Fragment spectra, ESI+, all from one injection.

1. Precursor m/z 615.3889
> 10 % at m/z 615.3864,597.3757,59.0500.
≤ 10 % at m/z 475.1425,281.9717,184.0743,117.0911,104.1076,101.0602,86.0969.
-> By mass alone: 117.0911 C6H13O2+, 104.1076 C5H14NO+, 101.0602 C5H9O2+, 86.0969 C5H12N+. Elutes at 20.0 min.

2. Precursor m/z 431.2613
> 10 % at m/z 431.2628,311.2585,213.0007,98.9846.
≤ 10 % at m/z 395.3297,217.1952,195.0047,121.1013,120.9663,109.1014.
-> By mass alone: 121.1013 C9H13+, 109.1014 C8H13+. Candidate ion formulas, none certain: C20H40NaO8+ (score 0.12, explains 72%). Elutes at 20.2 min.

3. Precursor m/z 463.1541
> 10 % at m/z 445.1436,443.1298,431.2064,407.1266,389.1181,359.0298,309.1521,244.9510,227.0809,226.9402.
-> Unknown. Elutes at 20.2 min.

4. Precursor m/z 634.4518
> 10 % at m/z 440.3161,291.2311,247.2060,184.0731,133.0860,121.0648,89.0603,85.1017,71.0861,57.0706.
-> By mass alone: 133.0860 C6H13O3+, 121.0648 C8H9O+, 89.0603 C4H9O2+, 85.1017 C6H13+, 71.0861 C5H11+, 57.0706 C4H9+. Elutes at 19.9 min.

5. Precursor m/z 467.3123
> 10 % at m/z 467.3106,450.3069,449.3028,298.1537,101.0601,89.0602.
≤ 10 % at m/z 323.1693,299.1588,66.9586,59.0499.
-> Mass differences fit H2O to 449.3028. Candidate ion formulas, none certain: C25H43N2O6+ (score 0.51, explains 72%); C28H44NaO4+ (score 0.18, explains 63%). Top candidate: [M+H]+ of C25H42N2O6. Under C25H43N2O6+: assigned ions: 449.3028 C25H41N2O5+, 101.0601 C5H9O2+, 59.0499 C3H7O+. Elutes at 19.9 min.

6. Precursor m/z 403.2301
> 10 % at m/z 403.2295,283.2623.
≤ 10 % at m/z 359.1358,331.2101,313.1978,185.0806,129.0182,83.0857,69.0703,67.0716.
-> By mass alone: 83.0857 C6H11+, 69.0703 C5H9+. Elutes at 19.8 min.

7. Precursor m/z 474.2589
> 10 % at m/z 432.2199,431.2167 [C19H37NaO7P+ (loss of C2H5N)],413.2061 [C19H35NaO6P+ (loss of C2H7NO)],311.2577 [C17H36NaO3+],120.9662.
≤ 10 % at m/z 351.2503,195.0028 [C3H9NaO6P+],164.0082,145.9976.
-> Tentatively the lipid LPE 16:1 (C21H42NO7P, [M+Na]+). Elutes at 20.3 min.

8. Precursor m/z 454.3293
> 10 % at m/z 454.3345 [C22H49NO6P+ (precursor)],313.2641,312.2612,311.2578 [C19H35O3+],184.0733 [C5H15NO4P+],104.1073 [C5H14NO+],62.0608 [C2H8NO+].
≤ 10 % at m/z 281.2667,155.0103 [C3H8O5P+],86.0969 [C5H12N+].
-> Tentatively the lipid LPC O-14:0 (C22H48NO6P, [M+H]+). A better scan would help confirm this. Elutes at 19.9 min.

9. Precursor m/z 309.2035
> 10 % at m/z 309.2033 [C16H30NaO4+ (precursor)],117.0913 [C6H13O2+],59.0499 [C3H7O+].
≤ 10 % at m/z 294.8370,221.1513 [C12H22NaO2+ (loss of C4H8O2)],181.0854,111.0421 [C4H8NaO2+],69.0703 [C5H9+],57.0707 [C4H9+],57.0343 [C3H5O+].
-> [M+Na]+ of C16H30O4; best candidate, uncertain: 2,2,4-Trimethyl-1,3-pentadienol diisobutyrate, CC(C)C(=O)OCC(C)(C)C(OC(=O)C(C)C)C(C)C. Elutes at 20.2 min.
Possible structures for C16H30O4 [M+Na]+ (probability): 2,2,4-Trimethyl-1,3-pentadienol diisobutyrate, CC(C)C(=O)OCC(C)(C)C(OC(=O)C(C)C)C(C)C (0.51); not listed (0.49)

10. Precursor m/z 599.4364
> 10 % at m/z 556.1480,117.0912 [C6H13O2+],101.0600 [C5H9O2+],89.0600 [C4H9O2+],59.0499 [C3H7O+].
≤ 10 % at m/z 555.1588,513.1096,447.1819,218.1513,57.0342 [C3H5O+].
-> Tentatively CC(O)COC(C)COC(C)COC(C)COC(C)COCC(C)OCC(C)OCC(C)OCC(C)OCC(C)O or a related isomer (C30H62O11, [M+H]+). Class: Organooxygen compounds. Elutes at 20.1 min.
Possible structures for C30H62O11 [M+H]+ (probability): PPG (10), CC(O)COC(C)COC(C)COC(C)COC(C)COC(C)COC(C)COC(C)COC(C)COC(C)CO (0.30); CC(O)COC(C)COC(C)COC(C)COC(C)COCC(C)OCC(C)OCC(C)OCC(C)OCC(C)O (0.13); not listed (0.57)

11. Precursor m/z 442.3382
> 10 % at m/z 442.3414 [C21H48NO8+ (precursor)],287.2007,117.0912 [C6H13O2+],59.0499 [C3H7O+].
≤ 10 % at m/z 175.1330 [C9H19O3+],139.0156,89.0603 [C4H9O2+],81.0704 [C6H9+],66.9770,57.0342 [C3H5O+].
-> Likely PPG (7), CC(O)COC(C)COC(C)COC(C)COC(C)COC(C)COC(C)CO or a close isomer (C21H44O8, [M+NH4]+). Elutes at 19.9 min.
Possible structures for C21H44O8 [M+NH4]+ (probability): PPG (7), CC(O)COC(C)COC(C)COC(C)COC(C)COC(C)COC(C)CO (0.32); CC(O)COCC(C)OCC(C)OCC(C)OCC(C)OCC(C)OCC(C)O (0.06); not listed (0.62)

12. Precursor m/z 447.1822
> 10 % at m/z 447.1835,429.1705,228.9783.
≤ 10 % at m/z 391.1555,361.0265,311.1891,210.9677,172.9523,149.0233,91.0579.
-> No annotation. Elutes at 19.7 min.

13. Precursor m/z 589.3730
> 10 % at m/z 409.3100 [C28H41O2+],391.2991,127.0392 [C6H7O3+],123.1168 [C9H15+],121.1016 [C9H13+],109.1015 [C8H13+],95.0861 [C7H11+],85.0291 [C4H5O2+],81.0705 [C6H9+],69.0706 [C5H9+].
-> Likely formula C34H52O8 ([M+H]+, ion C34H53O8+). Elutes at 20.1 min.

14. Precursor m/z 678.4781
> 10 % at m/z 291.2317 [C19H31O2+],247.2064 [C17H27O+],133.0861 [C6H13O3+],89.0602 [C4H9O2+],71.0861 [C5H11+],57.0706 [C4H9+].
≤ 10 % at m/z 674.4415,630.2318,517.3023,87.0446 [C4H7O2+].
-> Tentatively CC(C)CCCCCCc1ccc(OCCOCCOCCOCCOCCOCCOCCOCCOCCOCCO)cc1 or a related isomer (C35H64O11, [M+NH4]+). Class: Phenol ethers. Elutes at 20.3 min.
Possible structures for C35H64O11 [M+NH4]+ (probability): CCCCCCCCCc1ccc(OCCOCCOCCOCCOCCOCCOCCOCCOCCOCCO)cc1 (0.29); CCCCCCC(C)(C)c1ccc(OCCOCCOCCOCCOCCOCCOCCOCCOCCOCCO)cc1 (0.14); CC(C)C(C)CC(C)(C)c1ccc(OCCOCCOCCOCCOCCOCCOCCOCCOCCOCCO)cc1 (0.06); CC(C)CCCCCCc1ccc(OCCOCCOCCOCCOCCOCCOCCOCCOCCOCCO)cc1 (0.03); not listed (0.48)

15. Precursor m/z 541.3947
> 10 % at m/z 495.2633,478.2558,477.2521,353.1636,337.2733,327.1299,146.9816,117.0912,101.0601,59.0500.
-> The ion is C27H57O10+. A better scan would help confirm this. Much of the strong signal is not assigned to this ion. Elutes at 19.8 min.

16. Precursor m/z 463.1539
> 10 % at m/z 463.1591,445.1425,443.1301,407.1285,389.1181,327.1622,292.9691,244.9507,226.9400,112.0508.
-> By mass alone: 112.0508 C4H6N3O+. Elutes at 19.8 min.

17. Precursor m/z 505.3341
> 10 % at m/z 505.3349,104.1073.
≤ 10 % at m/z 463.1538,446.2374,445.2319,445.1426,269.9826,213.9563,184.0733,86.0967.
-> By mass alone: 104.1073 C5H14NO+, 86.0967 C5H12N+. Elutes at 19.9 min.

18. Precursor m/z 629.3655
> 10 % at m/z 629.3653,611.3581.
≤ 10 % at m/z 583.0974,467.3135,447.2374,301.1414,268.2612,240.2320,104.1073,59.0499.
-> Mass differences fit H2O to 611.3581, C6H10O5 to 467.3135. By mass alone: 104.1073 C5H14NO+, 59.0499 C3H7O+. Elutes at 20.1 min.

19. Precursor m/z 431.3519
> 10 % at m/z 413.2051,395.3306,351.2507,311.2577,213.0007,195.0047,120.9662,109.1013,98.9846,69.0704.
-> Ion formula probably C28H47O3+. Another ion of the same compound would help confirm this. Elutes at 19.9 min.

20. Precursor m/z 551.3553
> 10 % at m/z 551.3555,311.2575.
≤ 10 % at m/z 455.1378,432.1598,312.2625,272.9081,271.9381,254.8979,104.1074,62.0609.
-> Ion formula probably C29H52NaO8+. Another ion of the same compound would help confirm this. Elutes at 19.8 min.

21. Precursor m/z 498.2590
> 10 % at m/z 455.2169 [C21H37NaO7P+ (loss of C2H5N)],437.2064 [C21H35NaO6P+ (loss of C2H7NO)],274.9520,104.1074 [C5H14NO+],59.0499 [C3H7O+].
≤ 10 % at m/z 456.2196,335.2568 [C19H36NaO3+],120.9664,101.0600 [C5H9O2+],67.0728.
-> Likely the lipid LPE 18:3 (C23H42NO7P, [M+Na]+). Elutes at 20.1 min.

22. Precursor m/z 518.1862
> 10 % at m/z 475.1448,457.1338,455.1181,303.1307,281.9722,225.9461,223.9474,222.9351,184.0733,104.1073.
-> By mass alone: 104.1073 C5H14NO+. Elutes at 20.3 min.

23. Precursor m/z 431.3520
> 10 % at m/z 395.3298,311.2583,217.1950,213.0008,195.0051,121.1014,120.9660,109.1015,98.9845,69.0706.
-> By mass alone: 121.1014 C9H13+, 109.1015 C8H13+, 69.0706 C5H9+. Elutes at 20.2 min.

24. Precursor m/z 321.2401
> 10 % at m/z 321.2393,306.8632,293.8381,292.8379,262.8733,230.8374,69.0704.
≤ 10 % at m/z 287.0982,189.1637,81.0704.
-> Ion formula probably C18H34NaO3+. This spectrum alone may not be enough to confirm it. Much of the strong signal is not assigned to this ion. Elutes at 20.2 min.

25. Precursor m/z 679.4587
> 10 % at m/z 679.4598 [C33H68NaO12+ (precursor)],89.0600 [C4H9O2+].
≤ 10 % at m/z 477.1337,462.8395,453.3345,133.0861 [C6H13O3+],104.1075,71.0860 [C5H11+],65.0266,57.0706 [C4H9+].
-> [M+Na]+ of C33H68O12, probably PPG (11), CC(O)COC(C)COC(C)COC(C)COC(C)COC(C)COC(C)COC(C)COC(C)COC(C)COC(C)CO. Another ion of the same compound would help confirm this. Elutes at 19.8 min.

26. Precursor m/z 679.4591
> 10 % at m/z 679.4599 [C33H68NaO12+ (precursor)],133.0860 [C6H13O3+],89.0601 [C4H9O2+].
≤ 10 % at m/z 350.9872,291.2318 [C19H31O2+],247.2053,121.0654 [C8H9O+],87.0443 [C4H7O2+],85.1015 [C6H13+],71.0862 [C5H11+].
-> [M+Na]+ of C33H68O12; best candidate, uncertain: PPG (11), CC(O)COC(C)COC(C)COC(C)COC(C)COC(C)COC(C)COC(C)COC(C)COC(C)COC(C)CO. Class: Organooxygen compounds. Another ion of the same compound would help confirm this. Elutes at 20.3 min.

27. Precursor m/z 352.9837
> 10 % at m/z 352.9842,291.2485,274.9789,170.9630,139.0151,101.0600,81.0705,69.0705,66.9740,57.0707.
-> By mass alone: 101.0600 C5H9O2+, 81.0705 C6H9+, 69.0705 C5H9+, 57.0707 C4H9+. Elutes at 19.8 min.

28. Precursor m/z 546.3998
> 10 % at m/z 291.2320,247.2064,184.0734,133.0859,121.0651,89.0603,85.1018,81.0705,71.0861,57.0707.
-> By mass alone: 133.0859 C6H13O3+, 121.0651 C8H9O+, 89.0603 C4H9O2+, 85.1018 C6H13+, 81.0705 C6H9+, 71.0861 C5H11+. Elutes at 20.3 min.

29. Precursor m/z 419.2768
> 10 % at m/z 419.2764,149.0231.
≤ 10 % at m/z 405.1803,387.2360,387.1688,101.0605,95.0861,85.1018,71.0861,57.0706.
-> By mass alone: 101.0605 C5H9O2+, 95.0861 C7H11+, 85.1018 C6H13+, 71.0861 C5H11+, 57.0706 C4H9+. Elutes at 19.9 min.

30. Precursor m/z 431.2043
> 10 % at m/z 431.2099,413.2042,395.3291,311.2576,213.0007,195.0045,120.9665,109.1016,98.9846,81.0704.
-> By mass alone: 109.1016 C8H13+, 81.0704 C6H9+. Elutes at 19.9 min.

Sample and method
Organism or sample type: Bathymodiolus azoricus
Mass spectrometer: Q Exactive
Preparation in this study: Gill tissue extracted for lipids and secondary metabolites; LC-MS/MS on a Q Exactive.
Material: gill tissue
Data set: Bathymodiolus comp
